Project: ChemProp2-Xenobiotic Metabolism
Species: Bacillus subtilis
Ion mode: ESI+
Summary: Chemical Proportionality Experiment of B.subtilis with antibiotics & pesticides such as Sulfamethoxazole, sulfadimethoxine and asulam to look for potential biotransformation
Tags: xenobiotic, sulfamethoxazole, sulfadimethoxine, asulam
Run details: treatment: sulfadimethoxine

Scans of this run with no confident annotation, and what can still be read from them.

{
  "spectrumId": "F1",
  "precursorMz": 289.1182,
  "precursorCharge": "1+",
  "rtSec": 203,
  "ms2": {"144.0445": [1.000, "C9H6NO+"], "160.0396": 0.033, "198.1162": 0.034, "261.1039": 0.020}
}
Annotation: Ion C15H17N2O4+, likely [M+H]+ of C15H16N2O4; structure open.

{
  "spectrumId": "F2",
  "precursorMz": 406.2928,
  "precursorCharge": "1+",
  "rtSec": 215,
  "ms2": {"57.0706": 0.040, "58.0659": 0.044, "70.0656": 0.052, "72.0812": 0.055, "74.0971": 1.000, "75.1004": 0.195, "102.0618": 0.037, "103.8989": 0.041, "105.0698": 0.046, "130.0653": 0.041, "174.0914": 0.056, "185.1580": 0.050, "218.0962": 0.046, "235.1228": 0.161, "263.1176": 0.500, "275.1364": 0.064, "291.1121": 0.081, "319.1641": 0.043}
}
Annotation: Fragments with one fitting formula: 72.0812 C4H10N+, 70.0656 C4H8N+.

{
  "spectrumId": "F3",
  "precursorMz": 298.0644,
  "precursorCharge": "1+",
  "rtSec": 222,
  "ms2": {"72.0813": 0.064, "105.0337": [0.072, "C7H5O+"], "105.0705": 0.047, "105.1073": 0.034, "118.0860": 0.060, "120.0806": 0.093, "130.0654": [0.083, "C9H8N+"], "166.0858": 0.065, "194.0710": [0.106, "C12H8N3+"], "211.0324": [1.000, "C12H7N2S+"], "211.1233": 0.474, "213.0478": [0.054, "C12H9N2S+"], "220.0870": [0.386, "C14H10N3+"], "229.0446": 0.043, "239.1176": 0.423, "244.0927": 0.035, "252.0567": 0.064, "254.0748": [0.535, "C14H12N3S+"], "267.9956": 0.040, "298.0659": [0.431, "C15H12N3O2S+ (precursor)"]}
}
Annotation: Tentative composition C15H12N3O2S+.

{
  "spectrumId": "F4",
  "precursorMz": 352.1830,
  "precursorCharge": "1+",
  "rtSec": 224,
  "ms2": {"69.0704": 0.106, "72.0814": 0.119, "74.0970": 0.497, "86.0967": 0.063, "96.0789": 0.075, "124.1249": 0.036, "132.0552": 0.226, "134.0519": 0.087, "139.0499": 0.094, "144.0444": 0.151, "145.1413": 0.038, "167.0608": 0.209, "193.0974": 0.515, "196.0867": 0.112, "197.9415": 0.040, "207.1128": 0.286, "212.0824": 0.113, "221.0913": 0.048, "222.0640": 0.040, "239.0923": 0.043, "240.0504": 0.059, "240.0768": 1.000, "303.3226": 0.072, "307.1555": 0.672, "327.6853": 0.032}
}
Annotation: Fragments with one fitting formula: 86.0967 C5H12N+, 74.0970 C4H12N+, 69.0704 C5H9+.

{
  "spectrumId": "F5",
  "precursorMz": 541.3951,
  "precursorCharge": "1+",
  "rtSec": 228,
  "ms2": {"57.0343": [0.073, "C3H5O+"], "59.0499": [1.000, "C3H7O+"], "117.0914": [0.128, "C6H13O2+"], "217.2779": 0.105, "303.3424": 0.026}
}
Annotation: [M+H]+ of C27H56O10, probably PPG (9), CC(O)COC(C)COC(C)COC(C)COC(C)COC(C)COC(C)COC(C)COC(C)CO.
Chance of each structure for C27H56O10 [M+H]+: PPG (9), CC(O)COC(C)COC(C)COC(C)COC(C)COC(C)COC(C)COC(C)COC(C)CO, p=0.71; not listed, p=0.29

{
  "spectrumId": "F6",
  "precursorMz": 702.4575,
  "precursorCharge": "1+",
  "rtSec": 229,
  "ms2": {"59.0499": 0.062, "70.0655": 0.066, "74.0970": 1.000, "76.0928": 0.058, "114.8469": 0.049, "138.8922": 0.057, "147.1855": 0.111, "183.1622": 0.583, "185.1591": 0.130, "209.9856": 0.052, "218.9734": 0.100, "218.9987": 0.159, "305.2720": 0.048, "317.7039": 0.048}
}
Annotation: Fragments with one fitting formula: 74.0970 C4H12N+, 70.0655 C4H8N+.

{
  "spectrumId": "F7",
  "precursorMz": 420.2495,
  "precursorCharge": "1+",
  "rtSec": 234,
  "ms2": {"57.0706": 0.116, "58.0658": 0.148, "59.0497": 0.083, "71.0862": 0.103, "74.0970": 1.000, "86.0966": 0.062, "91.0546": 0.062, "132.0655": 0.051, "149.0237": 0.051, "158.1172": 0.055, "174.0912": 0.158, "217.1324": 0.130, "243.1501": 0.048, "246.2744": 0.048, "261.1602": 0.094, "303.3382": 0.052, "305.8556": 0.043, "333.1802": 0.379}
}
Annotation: Ranked ion formulas (unconfirmed): C18H40NNaO6P+ (52% of fragment height). Fragments with one fitting formula: 132.0655 C5H10NO3+, 91.0546 C7H7+, 86.0966 C5H12N+, 74.0970 C4H12N+, 59.0497 C3H7O+.

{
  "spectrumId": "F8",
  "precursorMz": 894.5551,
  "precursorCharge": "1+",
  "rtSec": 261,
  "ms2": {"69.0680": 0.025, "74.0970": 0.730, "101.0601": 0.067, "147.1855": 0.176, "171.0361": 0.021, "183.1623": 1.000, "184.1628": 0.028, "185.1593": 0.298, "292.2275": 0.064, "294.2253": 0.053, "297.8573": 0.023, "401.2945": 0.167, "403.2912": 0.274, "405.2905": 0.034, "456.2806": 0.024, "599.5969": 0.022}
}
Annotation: Fragments with one fitting formula: 101.0601 C5H9O2+, 74.0970 C4H12N+.

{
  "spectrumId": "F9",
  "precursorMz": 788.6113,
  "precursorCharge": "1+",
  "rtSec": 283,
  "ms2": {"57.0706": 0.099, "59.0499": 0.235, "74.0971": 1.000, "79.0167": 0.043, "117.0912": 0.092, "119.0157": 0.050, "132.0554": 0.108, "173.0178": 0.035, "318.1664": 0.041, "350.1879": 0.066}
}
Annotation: Fragments with one fitting formula: 132.0554 C7H6N3+, 117.0912 C6H13O2+.

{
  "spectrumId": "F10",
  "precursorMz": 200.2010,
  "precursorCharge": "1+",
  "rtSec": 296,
  "ms2": {"50.0490": 0.010, "55.0550": [0.008, "C4H7+"], "55.9350": 0.005, "57.0706": [0.102, "C4H9+"], "69.0705": [0.007, "C5H9+"], "71.0498": [0.007, "C4H7O+"], "71.0861": [0.040, "C5H11+"], "72.0452": [0.008, "C3H6NO+"], "74.0607": [0.044, "C3H8NO+"], "74.0969": [0.016, "C4H12N+"], "75.1003": 0.013, "81.0707": [0.007, "C6H9+"], "83.0860": [0.010, "C6H11+"], "85.1016": [0.011, "C6H13+"], "86.0606": [0.007, "C4H8NO+"], "86.0964": 0.005, "88.0762": [0.146, "C4H10NO+"], "100.0760": [0.011, "C5H10NO+"], "102.0917": [0.088, "C5H12NO+"], "116.1073": [0.035, "C6H14NO+"], "128.9515": 0.007, "130.1229": [0.011, "C7H16NO+"], "135.9457": 0.005, "146.9614": 0.009, "155.9742": 0.006, "172.0754": 0.006, "177.9556": 0.007, "200.2010": [1.000, "C12H26NO+ (precursor)"]}
}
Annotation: [M+H]+ of C12H25NO; probably Dodecanamide, CCCCCCCCCCCC(N)=O or a near isomer.
Chance of each structure for C12H25NO [M+H]+: Dodecanamide, CCCCCCCCCCCC(N)=O, p=0.76; not listed, p=0.24

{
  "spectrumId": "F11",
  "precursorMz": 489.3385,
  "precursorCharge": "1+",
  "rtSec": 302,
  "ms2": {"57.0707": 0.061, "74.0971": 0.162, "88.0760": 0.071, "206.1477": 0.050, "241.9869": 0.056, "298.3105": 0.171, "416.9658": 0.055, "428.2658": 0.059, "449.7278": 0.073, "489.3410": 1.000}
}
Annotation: Tentative composition C24H50NaO8+. This ion alone may not settle the call.

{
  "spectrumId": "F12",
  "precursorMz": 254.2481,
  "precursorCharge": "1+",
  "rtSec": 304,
  "ms2": {"55.0550": [0.106, "C4H7+"], "57.0706": [0.143, "C4H9+"], "67.0550": [0.094, "C5H7+"], "68.0500": [0.036, "C4H6N+"], "69.0706": [0.174, "C5H9+"], "71.0862": [0.096, "C5H11+"], "79.0549": [0.053, "C6H7+"], "80.9485": 0.079, "81.0705": [0.128, "C6H9+"], "82.0655": [0.037, "C5H8N+"], "83.0862": [0.108, "C6H11+"], "85.1014": [0.043, "C6H13+"], "93.0580": 0.050, "93.0701": [0.047, "C7H9+"], "95.0861": [0.121, "C7H11+"], "96.0813": [0.080, "C6H10N+"], "97.1018": [0.077, "C7H13+"], "99.0558": 0.068, "108.0449": 0.160, "109.1017": [0.060, "C8H13+"], "110.0968": [0.048, "C7H12N+"], "124.1119": [0.042, "C8H14N+"], "147.0788": 0.039, "156.0116": 0.301, "160.0865": 0.039, "188.0810": 0.037, "236.2364": 0.049, "254.2473": [1.000, "C16H32NO+ (precursor)"]}
}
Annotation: Composition C16H32NO+; not identified further.

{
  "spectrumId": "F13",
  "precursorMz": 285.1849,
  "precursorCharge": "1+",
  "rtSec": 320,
  "ms2": {"57.0705": 0.038, "65.9661": 0.022, "69.0706": 0.022, "80.9484": 0.033, "95.0857": [0.046, "C7H11+"], "133.1007": 0.021, "137.0598": [0.308, "C8H9O2+"], "155.0194": 0.031, "165.0911": [1.000, "C10H13O2+"], "171.0141": 0.131, "237.0953": 0.022, "285.1853": [0.162, "C19H25O2+ (precursor)"]}
}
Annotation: Tentative composition C19H25O2+.
Chance of each structure for C19H28O4 [M+H-2H2O]+: 5'-Carboxy-alpha-chromanol, Cc1c(C)c2c(c(C)c1O)CCC(C)(CCCC(C)C(=O)O)O2, p=0.30; not listed, p=0.70

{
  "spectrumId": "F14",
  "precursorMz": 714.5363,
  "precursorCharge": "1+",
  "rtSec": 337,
  "ms2": {"57.0706": [0.052, "C4H9+"], "59.0498": [0.045, "C3H7O+"], "71.0861": 0.024, "74.0971": 0.199, "87.0446": [0.063, "C4H7O2+"], "89.0603": [0.173, "C4H9O2+"], "133.0863": [0.097, "C6H13O3+"], "283.2631": [1.000, "C18H35O2+"]}
}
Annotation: Tentatively CCCCCCCCCCCCCCCC(=O)OCCOCCOCCOCCOCCOCCOCCOCCOCCOCCO or a related isomer (C36H72O12, [M+NH4]+).
Chance of each structure for C36H72O12 [M+NH4]+: CCCCCCCCCCCCCCCC(=O)OCCOCCOCCOCCOCCOCCOCCOCCOCCOCCO, p=0.67; not listed, p=0.33

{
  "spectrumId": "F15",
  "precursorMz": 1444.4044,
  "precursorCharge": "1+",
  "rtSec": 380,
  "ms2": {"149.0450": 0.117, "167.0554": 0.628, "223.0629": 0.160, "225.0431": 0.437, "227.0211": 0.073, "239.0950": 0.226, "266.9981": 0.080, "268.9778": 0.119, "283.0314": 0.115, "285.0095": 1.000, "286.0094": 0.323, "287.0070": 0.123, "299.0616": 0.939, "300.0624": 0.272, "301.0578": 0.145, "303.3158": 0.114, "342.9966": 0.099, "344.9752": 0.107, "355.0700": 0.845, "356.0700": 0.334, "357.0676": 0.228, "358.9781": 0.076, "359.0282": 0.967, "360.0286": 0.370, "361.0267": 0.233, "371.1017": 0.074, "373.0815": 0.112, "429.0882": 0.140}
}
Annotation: Likely siloxane background ion.

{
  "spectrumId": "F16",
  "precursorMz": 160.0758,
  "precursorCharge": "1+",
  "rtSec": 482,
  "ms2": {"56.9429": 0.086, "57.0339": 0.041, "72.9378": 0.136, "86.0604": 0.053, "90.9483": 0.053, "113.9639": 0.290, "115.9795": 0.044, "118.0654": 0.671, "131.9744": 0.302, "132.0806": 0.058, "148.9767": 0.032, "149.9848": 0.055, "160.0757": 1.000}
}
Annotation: Ion C10H10NO+, likely [M+H]+ of C10H9NO; structure open.
